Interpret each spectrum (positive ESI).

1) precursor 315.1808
strong (>30%): 130.065 [C9H8N+] 169.097 [C8H13N2O2+] 298.152
medium (5-30%): 84.079 85.040 [C3H5N2O+] 86.093 97.033 110.070 113.033 [C4H5N2O2+] 116.071 [C5H10NO2+] 129.102 [C6H13N2O+] 131.069 141.064 141.099 143.117 [C7H15N2O+] 150.091 [C9H12NO+] 167.083 170.059 [C11H8NO+] 173.128 [C8H17N2O2+] 186.124 [C8H16N3O2+] 299.212 315.180 [C17H23N4O2+ (precursor)]
ID: Likely formula C17H22N4O2 ([M+H]+, ion C17H23N4O2+). A better scan would help confirm this. RT = 105 s

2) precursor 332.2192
strong (>30%): 86.097 [C5H12N+] 129.103 [C6H13N2O+] 170.059 [C11H8NO+] 185.165 [C10H21N2O+] 187.107 [C8H15N2O3+]
medium (5-30%): 84.081 [C5H10N+] 102.057 110.070 [C5H8N3+] 110.095 [C7H12N+] 127.120 130.064 [C9H8N+] 132.100 140.075 147.080 [C10H11O+] 166.099 [C10H14O2+•] 175.104 197.125 201.086 [C8H13N2O4+] 201.124 203.068 247.133 330.113
ID: Best ion formula, uncertain: C15H30N3O5+. A better scan would help confirm this. RT = 105 s

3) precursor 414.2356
strong (>30%): 127.086 [C6H11N2O+] 129.104 143.119 155.081 [C7H11N2O2+] 166.086 [C9H12NO2+] 187.106 [C8H15N2O3+]
medium (5-30%): 84.080 [C5H10N+] 85.028 [C4H5O2+] 86.062 86.097 [C5H12N+] 110.071 [C5H8N3+] 112.078 141.102 [C7H13N2O+] 167.090 171.074 [C5H9N5O2+•] 171.115 173.089 181.096 [C7H11N5O+•] 229.120 231.116 234.112 [C13H16NO3+] 244.129 [C10H18N3O4+]
ID: Best ion formula, uncertain: C18H32N5O6+. A better scan would help confirm this. RT = 108 s

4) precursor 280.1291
strong (>30%): 91.054 [C7H7+] 116.071 [C5H10NO2+] 120.080 [C8H10N+] 136.076 [C8H10NO+] 175.087 [C10H11N2O+] 182.060 [C12H8NO+ loss of CH10N2O3] 200.071 [C12H10NO2+ loss of CH8N2O2]
medium (5-30%): 84.081 [C5H10N+] 87.055 [C3H7N2O+] 92.057 103.054 [C8H7+] 110.070 [C5H8N3+] 119.049 [C8H7O+] 121.084 129.102 [C6H13N2O+] 131.048 [C9H7O+] 157.063 [C9H7N3+•] 166.087 [C9H12NO2+] 172.074 [C11H10NO+] 201.072 221.095 246.077
ID: [M+H]+ of C13H17N3O4; a weak lead is asparaginyl-phenylalanine, NC(=O)CC(N)C(=O)NC(Cc1ccccc1)C(=O)O or something close to it. Likely class: Carboxylic acids and derivatives. RT = 111 s.
Possible structures for C13H17N3O4 [M+H]+ (probability): asparaginyl-phenylalanine, NC(=O)CC(N)C(=O)NC(Cc1ccccc1)C(=O)O 0.57; something else 0.43

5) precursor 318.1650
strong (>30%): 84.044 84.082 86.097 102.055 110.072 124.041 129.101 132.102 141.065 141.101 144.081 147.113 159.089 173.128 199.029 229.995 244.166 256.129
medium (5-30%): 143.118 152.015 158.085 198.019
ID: Best ion formula, uncertain: C13H24N3O6+. A better scan would help confirm this. RT = 111 s

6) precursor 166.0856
strong (>30%): 103.054 [C8H7+ loss of CH5NO2] 120.081 [C8H10N+ phenylalanine immonium]
medium (5-30%): 84.960 91.055 [C7H7+ benzyl/tropylium] 93.066 96.048 107.050 120.043 121.083
weak (<5%): 92.056 102.046 104.062 109.065 [C7H9O+ loss of C2H3NO] 148.110 150.092 156.077
ID: [M+H]+ of C9H11NO2, probably Phenylalanine, NC(Cc1ccccc1)C(=O)O. A better scan would help confirm this. RT = 113 s.
Possible structures for C9H11NO2 [M+H]+ (probability): Phenylalanine, NC(Cc1ccccc1)C(=O)O 0.80; something else 0.20

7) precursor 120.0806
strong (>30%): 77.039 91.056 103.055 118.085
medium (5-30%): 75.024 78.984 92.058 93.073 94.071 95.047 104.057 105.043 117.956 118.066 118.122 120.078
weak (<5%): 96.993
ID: Composition C8H10N+; not identified further. A better scan would help confirm this. RT = 113 s

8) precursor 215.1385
strong (>30%): 121.065 [C8H9O+ loss of C2H10N2O2] 126.037
medium (5-30%): 77.039 [C6H5+] 82.064 [C5H8N+] 84.958 85.038 85.075 [C4H9N2+] 86.059 86.096 [C5H12N+] 86.989 91.054 [C7H7+] 93.069 [C7H9+] 96.045 [C5H6NO+] 103.053 113.024 [C5H5O3+] 113.071 [C5H9N2O+] 114.053 122.067 129.101 [C6H13N2O+ loss of C4H6O2] 140.015 154.029 172.043
ID: Best ion formula, uncertain: C10H19N2O3+. RT = 114 s

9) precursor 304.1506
strong (>30%): 86.096 [C5H12N+] 132.102 [C6H14NO2+] 143.117 [C7H15N2O+] 145.060 [C5H9N2O3+] 184.006 215.978
medium (5-30%): 99.055 [C4H7N2O+] 110.072 116.071 [C5H10NO2+] 127.049 128.035 [C5H6NO3+] 140.017 155.975 159.113 [C7H15N2O2+] 165.996 170.058 173.983 185.009 189.121 197.967 240.130 257.093
ID: Best ion formula, uncertain: C12H22N3O6+. RT = 115 s.
Possible structures for C12H21N3O6 [M+H]+ (probability): Gly-Asp-Leu, CC(C)CC(NC(=O)C(CC(=O)O)NC(=O)CN)C(=O)O 0.23; Asp-Gly-Leu, CC(C)CC(NC(=O)CNC(=O)C(N)CC(=O)O)C(=O)O 0.09; Asp-Gly-Ile, CCC(C)C(NC(=O)CNC(=O)C(N)CC(=O)O)C(=O)O 0.06; something else 0.62

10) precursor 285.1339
strong (>30%): 110.071 [C5H8N3+]
medium (5-30%): 82.052 83.060 [C4H7N2+] 84.082 93.044 [C5H5N2+] 95.061 [C5H7N2+] 103.053 [C8H7+] 111.075 120.080 [C8H10N+] 129.099 166.059 212.121 257.140 [C14H17N4O+ loss of CO] 285.131
weak (<5%): 86.098 203.076 240.115 249.093 283.129
ID: [M+H]+ of C15H16N4O2; a weak lead is CYCLO(-HIS-PHE), O=C1NC(Cc2cnc[nH]2)C(=O)NC1Cc1ccccc1 or something close to it. Likely class: Carboxylic acids and derivatives. RT = 116 s.
Possible structures (probability): CYCLO(-HIS-PHE), O=C1NC(Cc2cnc[nH]2)C(=O)NC1Cc1ccccc1 as [M+H]+ 0.67; Phe-his, NC(Cc1ccccc1)C(=O)NC(Cc1cnc[nH]1)C(=O)O as [M+H-H2O]+ 0.09; something else 0.24

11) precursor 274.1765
strong (>30%): 129.102 [C6H13N2O+]
medium (5-30%): 84.081 [C5H10N+] 86.097 [C5H12N+] 98.059 [C5H8NO+] 110.071 [C5H8N3+] 128.107 [C7H14NO+] 130.104 136.078 213.150 227.117
weak (<5%): 118.086 [C5H12NO2+]
ID: Likely formula C12H23N3O4 ([M+H]+, ion C12H24N3O4+). Likely class: Carboxylic acids and derivatives. RT = 117 s.
Possible structures for C12H23N3O4 [M+H]+ (probability): Gly-Val-Val, CC(C)C(NC(=O)C(NC(=O)CN)C(C)C)C(=O)O 0.20; something else 0.80

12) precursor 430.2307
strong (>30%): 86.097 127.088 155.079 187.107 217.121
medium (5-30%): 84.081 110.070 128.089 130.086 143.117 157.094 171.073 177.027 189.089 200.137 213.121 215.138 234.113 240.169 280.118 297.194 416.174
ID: Low-mass fragments fit 130.086 C6H12NO2+, 110.070 C5H8N3+, 86.097 C5H12N+, 84.081 C5H10N+. Possible markers: 86.097 (leucine or isoleucine immonium), 84.081 (lysine or pipecolate immonium). RT = 117 s

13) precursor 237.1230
strong (>30%): 120.081 [C8H10N+] 166.084
medium (5-30%): 79.055 81.069 [C6H9+] 84.081 [C5H10N+] 85.030 100.934 103.057 112.089 121.084 122.088 128.120 146.059 149.905 150.953 167.919 169.952 175.122 [C11H15N2+ loss of CH2O3] 180.064 192.088 [C10H12N2O2+•] 194.105 203.938
ID: Likely formula C12H16N2O3 ([M+H]+, ion C12H17N2O3+). Likely class: Carboxylic acids and derivatives. RT = 119 s.
Possible structures for C12H16N2O3 [M+H]+ (probability): beta-Ala-Phe, NCCC(=O)NC(Cc1ccccc1)C(=O)O 0.21; Ala-phe, CC(N)C(=O)NC(Cc1ccccc1)C(=O)O 0.07; something else 0.72

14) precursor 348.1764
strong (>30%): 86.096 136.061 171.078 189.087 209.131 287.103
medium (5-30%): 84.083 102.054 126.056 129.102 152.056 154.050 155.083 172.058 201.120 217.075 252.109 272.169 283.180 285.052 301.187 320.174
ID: Best ion formula, uncertain: C14H26N3O7+. A better scan would help confirm this. RT = 119 s

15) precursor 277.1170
strong (>30%): 110.072 120.080 [C8H10N+] 136.075 [C8H10NO+]
medium (5-30%): 84.081 [C5H10N+] 86.061 91.055 [C7H7+] 107.048 111.072 112.087 129.102 [C6H13N2O+] 131.091 132.069 [C8H8N2+•] 136.928 158.096 [C11H12N+] 164.073 167.091 170.072 [C12H10O+•] 186.089 198.026 200.074 204.100 231.112 [C13H15N2O2+ loss of CH2O2]
ID: Likely formula C14H16N2O4 ([M+H]+, ion C14H17N2O4+). A better scan would help confirm this. RT = 119 s

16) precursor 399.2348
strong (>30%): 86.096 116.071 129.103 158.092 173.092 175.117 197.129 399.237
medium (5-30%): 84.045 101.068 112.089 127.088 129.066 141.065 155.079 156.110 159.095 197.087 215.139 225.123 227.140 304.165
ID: Low-mass fragments fit 173.092 C7H13N2O3+, 158.092 C6H12N3O2+, 141.065 C6H9N2O2+, 129.103 C6H13N2O+, 116.071 C5H10NO2+, 86.096 C5H12N+, 84.045 C4H6NO+. Possible markers: 86.096 (leucine or isoleucine immonium), 84.045 (glutamate or glutamine fragment). RT = 121 s

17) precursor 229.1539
strong (>30%): 86.096 [C5H12N+] 116.070 [C5H10NO2+]
medium (5-30%): 84.080 [C5H10N+] 85.038 105.936 110.072 113.034 [C4H5N2O2+] 113.108 [C6H13N2+] 121.066 141.103 [C7H13N2O+ loss of C4H8O2] 211.108
weak (<5%): 96.064 98.059 [C5H8NO+] 158.963 169.099
ID: Likely formula C11H20N2O3 ([M+H]+, ion C11H21N2O3+). Likely class: Carboxylic acids and derivatives. RT = 122 s.
Possible structures for C11H20N2O3 [M+H]+ (probability): Leucylproline, CC(C)CC(N)C(=O)N1CCCC1C(=O)O 0.15; H-Ile-Pro-OH, CCC(C)C(N)C(=O)N1CCCC1C(=O)O 0.13; something else 0.72

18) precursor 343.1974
strong (>30%): 86.097 [C5H12N+] 127.087 [C6H11N2O+] 155.082 [C7H11N2O2+]
medium (5-30%): 84.079 86.062 110.071 [C5H8N3+] 112.086 [C5H10N3+] 116.069 128.071 [C6H10NO2+] 128.088 129.102 [C6H13N2O+] 136.072 [C3H10N3O3+] 156.086 157.097 [C7H13N2O2+] 170.056 [C6H8N3O3+] 173.088 183.143 184.110 197.101 211.151 230.119 267.105
ID: Best ion formula, uncertain: C15H27N4O5+. RT = 122 s.
Possible structures for C15H26N4O5 [M+H]+ (probability): CC(C)CC(NC(=O)CNC(=O)C1CCCN1C(=O)CN)C(=O)O 0.06; CC(C)CC1NC(=O)CNC(=O)C(CCCN)NC(=O)COC1=O (in silico) 0.04; something else 0.90

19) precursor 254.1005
strong (>30%): 94.027 112.038 [C5H6NO2+] 122.024 [C6H4NO2+] 140.034 [C6H6NO3+]
medium (5-30%): 84.959 85.038 107.973 110.069 113.042 114.042 120.081 [C8H10N+] 121.089 123.025 141.036 148.073 192.119 193.133 206.087 254.097
weak (<5%): 76.019 166.088 210.113 [C11H16NO3+ loss of CO2]
ID: Likely formula C12H15NO5 ([M+H]+, ion C12H16NO5+). RT = 127 s

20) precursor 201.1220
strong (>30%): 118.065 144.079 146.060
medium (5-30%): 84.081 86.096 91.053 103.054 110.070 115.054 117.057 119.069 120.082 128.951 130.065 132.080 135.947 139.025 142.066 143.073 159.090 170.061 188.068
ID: Low-mass fragments fit 86.096 C5H12N+, 84.081 C5H10N+. RT = 127 s

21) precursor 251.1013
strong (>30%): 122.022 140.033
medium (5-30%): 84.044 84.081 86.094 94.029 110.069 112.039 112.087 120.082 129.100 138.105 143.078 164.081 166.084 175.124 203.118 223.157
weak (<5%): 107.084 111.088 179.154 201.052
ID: Low-mass fragments fit 140.033 C6H6NO3+, 112.039 C5H6NO2+, 94.029 C5H4NO+, 84.081 C5H10N+, 84.044 C4H6NO+. Possible markers: 84.081 (lysine or pipecolate immonium). RT = 128 s

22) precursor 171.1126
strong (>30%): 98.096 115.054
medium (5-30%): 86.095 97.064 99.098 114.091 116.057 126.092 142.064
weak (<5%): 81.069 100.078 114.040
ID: Likely formula C8H14N2O2 ([M+H]+, ion C8H15N2O2+). Much of the strong signal is not assigned to this ion. RT = 131 s

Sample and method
Acquired on: maXis
Study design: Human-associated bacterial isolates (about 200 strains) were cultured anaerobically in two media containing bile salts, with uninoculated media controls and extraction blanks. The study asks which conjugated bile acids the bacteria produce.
Run type: medium control
Extract: methanol
Method: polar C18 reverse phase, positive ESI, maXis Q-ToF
Time: 72 h anaerobic incubation
Project: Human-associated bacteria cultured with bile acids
